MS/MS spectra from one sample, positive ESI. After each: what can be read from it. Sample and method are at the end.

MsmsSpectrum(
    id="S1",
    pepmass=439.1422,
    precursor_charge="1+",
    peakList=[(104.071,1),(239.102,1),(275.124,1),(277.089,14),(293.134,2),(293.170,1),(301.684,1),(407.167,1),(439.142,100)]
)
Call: Tentative composition C15H28NaO13+. Retention 0.9 min.
Ranked candidates for C15H28O13 [M+Na]+: OCC(O)COC1OC(CO)C(OC2OC(CO)C(O)C(O)C2O)C(O)C1O, p=0.18; 2-(D-glucopyranosyloxy)-3-hydroxypropyl D-galactopyranoside, OCC(COC1OC(CO)C(O)C(O)C1O)OC1OC(CO)C(O)C(O)C1O, p=0.04; OCC(O)COC1OC(C(O)CO)C(O)C1OC1OC(CO)C(O)C(O)C1O, p=0.04; something else, p=0.74
Fragment ions: 277.089: C9H18NaO8+ (C6H10O5 lost); 439.142: C15H28NaO13+ precursor

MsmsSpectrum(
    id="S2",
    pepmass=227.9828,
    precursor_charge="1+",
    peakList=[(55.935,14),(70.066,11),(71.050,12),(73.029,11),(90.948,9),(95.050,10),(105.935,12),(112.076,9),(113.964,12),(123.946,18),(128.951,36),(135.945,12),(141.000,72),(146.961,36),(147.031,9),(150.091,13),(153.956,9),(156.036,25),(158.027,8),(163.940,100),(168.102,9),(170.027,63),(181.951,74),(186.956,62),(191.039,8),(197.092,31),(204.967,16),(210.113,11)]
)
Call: Reads as inorganic or metal-containing ion. Retention 0.9 min.

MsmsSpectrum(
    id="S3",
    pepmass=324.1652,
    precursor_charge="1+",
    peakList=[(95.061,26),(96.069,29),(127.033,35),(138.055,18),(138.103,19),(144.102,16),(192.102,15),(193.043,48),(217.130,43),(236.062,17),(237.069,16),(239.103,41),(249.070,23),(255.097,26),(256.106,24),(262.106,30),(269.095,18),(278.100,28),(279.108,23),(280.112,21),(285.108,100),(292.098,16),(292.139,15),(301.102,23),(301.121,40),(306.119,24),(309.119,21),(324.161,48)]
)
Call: Tentative composition C13H26NO8+. A better scan would help confirm this. Retention 0.9 min.

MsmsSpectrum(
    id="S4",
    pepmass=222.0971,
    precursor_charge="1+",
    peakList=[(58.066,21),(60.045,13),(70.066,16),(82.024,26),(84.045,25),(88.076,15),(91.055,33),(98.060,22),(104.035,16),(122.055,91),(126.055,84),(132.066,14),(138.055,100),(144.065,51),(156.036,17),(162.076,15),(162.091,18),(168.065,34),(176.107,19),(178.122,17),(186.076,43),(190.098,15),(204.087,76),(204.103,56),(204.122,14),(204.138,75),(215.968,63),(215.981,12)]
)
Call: Tentatively N-acetylglucosamine, CC(=O)NC1C(O)OC(CO)C(O)C1O or a related isomer (C8H15NO6, [M+H]+). Retention 0.9 min.
Ranked candidates for C8H15NO6 [M+H]+: N-acetylglucosamine, CC(=O)NC1C(O)OC(CO)C(O)C1O, p=0.21; N-Acetyl-D-Mannosamine, CC(=O)NC(C=O)C(O)C(O)C(O)CO, p=0.14; C=C(O)NC1C(O)OC(CO)C(O)C1O, p=0.08; something else, p=0.57
Fragment ions: 58.066: C3H8N+ (C5H8O6 lost); 60.045: C2H6NO+ (C6H10O5 lost); 70.066: C4H8N+ (C4H8O6 lost); 84.045: C4H6NO+ (C4H10O5 lost); 88.076: C4H10NO+ (C4H6O5 lost); 91.055: C7H7+ (CH9NO6 lost); 98.060: C5H8NO+ (C3H8O5 lost); 104.035: C3H6NO3+ (C5H10O3 lost); 126.055: C6H8NO2+ (C2H8O4 lost); 132.066: C5H10NO3+ (C3H6O3 lost); 138.055: C7H8NO2+ (CH8O4 lost); 144.065: C6H10NO3+ (C2H6O3 lost); 162.076: C6H12NO4+ (C2H4O2 lost); 168.065: C8H10NO3+ (3 H2O lost); 186.076: C8H12NO4+ (2 H2O lost); 204.087: C8H14NO5+ (H2O lost)

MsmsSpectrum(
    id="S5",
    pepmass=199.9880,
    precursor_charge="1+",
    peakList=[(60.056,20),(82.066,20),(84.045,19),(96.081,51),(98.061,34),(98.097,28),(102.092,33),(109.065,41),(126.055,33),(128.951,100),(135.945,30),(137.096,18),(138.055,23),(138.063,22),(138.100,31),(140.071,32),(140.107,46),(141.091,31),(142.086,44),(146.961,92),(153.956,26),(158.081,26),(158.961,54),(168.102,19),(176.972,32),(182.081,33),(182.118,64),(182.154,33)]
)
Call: Reads as inorganic or metal-containing ion. A better scan would help confirm this. Retention 0.9 min.

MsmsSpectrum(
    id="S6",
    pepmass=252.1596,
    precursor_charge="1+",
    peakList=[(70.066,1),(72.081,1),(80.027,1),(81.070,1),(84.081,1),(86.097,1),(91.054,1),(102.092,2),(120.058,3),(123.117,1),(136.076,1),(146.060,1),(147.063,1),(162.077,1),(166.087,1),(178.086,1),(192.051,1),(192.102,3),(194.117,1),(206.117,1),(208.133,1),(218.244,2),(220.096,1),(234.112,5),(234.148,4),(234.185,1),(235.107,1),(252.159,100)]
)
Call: Tentative composition C14H22NO3+. Retention 0.9 min.
Fragment ions: 70.066: C4H8N+ (C10H14O3 lost); 72.081: C4H10N+ (C10H12O3 lost); 80.027: C5H4O+•; 81.070: C6H9+ (C8H13NO3 lost); 84.081: C5H10N+ (C9H12O3 lost); 86.097: C5H12N+ (C9H10O3 lost); 91.054: C7H7+ (C7H15NO3 lost); 102.092: C5H12NO+ (C9H10O2 lost); 120.058: C8H8O+•; 123.117: C9H15+ (C5H7NO3 lost); 136.076: C8H10NO+ (C6H12O2 lost); 166.087: C9H12NO2+ (C5H10O lost); 178.086: C10H12NO2+ (C4H10O lost); 192.102: C11H14NO2+ (C3H8O lost); 194.117: C11H16NO2+ (C3H6O lost); 206.117: C12H16NO2+ (C2H6O lost); 208.133: C12H18NO2+ (C2H4O lost); 252.159: C14H22NO3+ precursor

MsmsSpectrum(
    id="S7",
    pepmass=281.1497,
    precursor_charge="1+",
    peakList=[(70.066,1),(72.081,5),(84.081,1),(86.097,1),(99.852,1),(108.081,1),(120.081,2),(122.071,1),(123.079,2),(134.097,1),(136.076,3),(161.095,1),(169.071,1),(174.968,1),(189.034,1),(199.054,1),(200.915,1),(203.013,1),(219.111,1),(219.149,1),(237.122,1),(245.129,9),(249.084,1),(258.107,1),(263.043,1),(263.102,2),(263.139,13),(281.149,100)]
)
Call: Tentative composition C14H21N2O4+. Retention 1.0 min.
Fragment ions: 70.066: C4H8N+; 72.081: C4H10N+; 84.081: C5H10N+ (C9H11NO4 lost); 86.097: C5H12N+ (C9H9NO4 lost); 108.081: C7H10N+ (C7H11NO4 lost); 120.081: C8H10N+ (C6H11NO4 lost); 134.097: C9H12N+ (C5H9NO4 lost); 136.076: C8H10NO+ (C6H11NO3 lost); 219.149: C13H19N2O+ (CH2O3 lost); 245.129: C14H17N2O2+ (2 H2O lost); 263.139: C14H19N2O3+ (H2O lost); 281.149: C14H21N2O4+ precursor

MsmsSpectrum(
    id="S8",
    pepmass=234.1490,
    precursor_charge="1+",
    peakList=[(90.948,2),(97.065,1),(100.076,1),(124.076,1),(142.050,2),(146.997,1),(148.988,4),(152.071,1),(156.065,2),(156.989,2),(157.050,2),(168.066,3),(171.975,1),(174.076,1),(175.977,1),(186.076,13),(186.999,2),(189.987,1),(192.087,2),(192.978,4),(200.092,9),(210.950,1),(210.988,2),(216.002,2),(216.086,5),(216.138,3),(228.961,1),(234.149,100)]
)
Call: Tentative composition C14H20NO2+. A better scan would help confirm this. Retention 1.0 min.

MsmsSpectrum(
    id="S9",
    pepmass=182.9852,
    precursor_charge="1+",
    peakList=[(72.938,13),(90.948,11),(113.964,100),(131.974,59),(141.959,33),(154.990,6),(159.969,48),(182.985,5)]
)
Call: Reads as inorganic or metal-containing ion. Retention 1.0 min.

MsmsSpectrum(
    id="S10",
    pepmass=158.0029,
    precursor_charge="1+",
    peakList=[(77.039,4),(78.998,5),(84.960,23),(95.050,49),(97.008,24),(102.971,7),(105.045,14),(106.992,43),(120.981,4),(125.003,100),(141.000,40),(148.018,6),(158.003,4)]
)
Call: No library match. No confident formula. Retention 1.0 min.

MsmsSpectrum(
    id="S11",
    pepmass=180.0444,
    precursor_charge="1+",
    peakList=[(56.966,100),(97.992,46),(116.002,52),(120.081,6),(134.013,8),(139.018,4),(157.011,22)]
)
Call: Probably not a sample metabolite as such: calcium adduct ion, CaC6H10N3O+. Retention 1.0 min.

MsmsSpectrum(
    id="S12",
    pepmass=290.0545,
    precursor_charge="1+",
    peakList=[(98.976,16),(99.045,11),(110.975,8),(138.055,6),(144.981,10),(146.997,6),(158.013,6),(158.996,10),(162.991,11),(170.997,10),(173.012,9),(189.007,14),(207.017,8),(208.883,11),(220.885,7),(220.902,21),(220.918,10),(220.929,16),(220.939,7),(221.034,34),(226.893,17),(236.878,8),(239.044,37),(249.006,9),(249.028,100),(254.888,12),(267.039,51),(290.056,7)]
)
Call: Reads as metal adduct ion. Retention 1.0 min.

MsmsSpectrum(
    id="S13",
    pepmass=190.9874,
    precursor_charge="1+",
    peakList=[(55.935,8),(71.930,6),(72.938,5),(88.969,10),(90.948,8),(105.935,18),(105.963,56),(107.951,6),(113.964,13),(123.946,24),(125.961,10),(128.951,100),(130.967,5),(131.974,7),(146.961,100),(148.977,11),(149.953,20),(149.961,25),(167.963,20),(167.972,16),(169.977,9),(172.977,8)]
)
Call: Reads as inorganic or metal-containing ion. Retention 1.0 min.

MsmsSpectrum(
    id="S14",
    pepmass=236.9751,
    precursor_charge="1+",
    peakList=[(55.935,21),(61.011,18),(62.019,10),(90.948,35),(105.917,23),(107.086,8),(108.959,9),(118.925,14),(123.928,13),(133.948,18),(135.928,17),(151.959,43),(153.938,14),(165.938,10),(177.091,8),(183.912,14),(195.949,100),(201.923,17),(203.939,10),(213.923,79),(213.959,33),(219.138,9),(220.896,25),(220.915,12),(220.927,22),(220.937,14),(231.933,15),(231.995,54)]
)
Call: Reads as inorganic or metal-containing ion. Retention 1.0 min.

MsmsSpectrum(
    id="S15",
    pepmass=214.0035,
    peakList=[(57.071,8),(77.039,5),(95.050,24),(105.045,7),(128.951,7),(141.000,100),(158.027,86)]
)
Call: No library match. No confident formula. Low-mass fragments fit 105.045 C6H5N2+. Retention 1.1 min.

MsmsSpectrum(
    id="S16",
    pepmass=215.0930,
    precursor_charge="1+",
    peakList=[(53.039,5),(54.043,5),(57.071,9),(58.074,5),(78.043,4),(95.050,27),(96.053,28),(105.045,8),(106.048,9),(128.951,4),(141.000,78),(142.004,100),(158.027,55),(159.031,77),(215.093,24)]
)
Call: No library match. No confident formula. Mass differences fit C4H8 to 159.031. Low-mass fragments fit 105.045 C6H5N2+, 95.050 C6H7O+. Retention 1.1 min.

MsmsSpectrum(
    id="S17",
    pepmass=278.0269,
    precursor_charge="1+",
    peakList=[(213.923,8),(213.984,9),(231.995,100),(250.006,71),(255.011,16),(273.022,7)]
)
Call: Reads as metal adduct ion. Retention 1.1 min.

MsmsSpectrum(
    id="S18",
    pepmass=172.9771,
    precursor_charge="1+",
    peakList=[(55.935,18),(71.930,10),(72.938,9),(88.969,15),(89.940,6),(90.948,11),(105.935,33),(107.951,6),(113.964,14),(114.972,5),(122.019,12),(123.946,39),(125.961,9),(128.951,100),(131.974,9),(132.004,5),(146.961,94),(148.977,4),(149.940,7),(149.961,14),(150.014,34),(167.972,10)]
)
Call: Reads as inorganic or metal-containing ion. Retention 1.1 min.

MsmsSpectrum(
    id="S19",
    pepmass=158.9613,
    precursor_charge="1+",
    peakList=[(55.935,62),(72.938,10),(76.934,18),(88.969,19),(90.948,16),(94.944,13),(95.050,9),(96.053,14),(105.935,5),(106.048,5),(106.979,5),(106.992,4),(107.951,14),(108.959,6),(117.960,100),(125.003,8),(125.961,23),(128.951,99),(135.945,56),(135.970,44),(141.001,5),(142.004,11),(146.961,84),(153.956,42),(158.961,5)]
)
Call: Reads as inorganic or metal-containing ion. Retention 1.1 min.

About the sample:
Source given for the study: Synechococcus and Environmental
Mass spectrometer: Q-Exactive HF
Preparation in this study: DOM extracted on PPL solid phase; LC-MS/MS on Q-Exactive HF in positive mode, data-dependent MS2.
Method: Q-Exactive HF, positive mode, MS2
Title: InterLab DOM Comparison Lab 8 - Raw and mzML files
Keywords: InterLab DOM Samples
Accession: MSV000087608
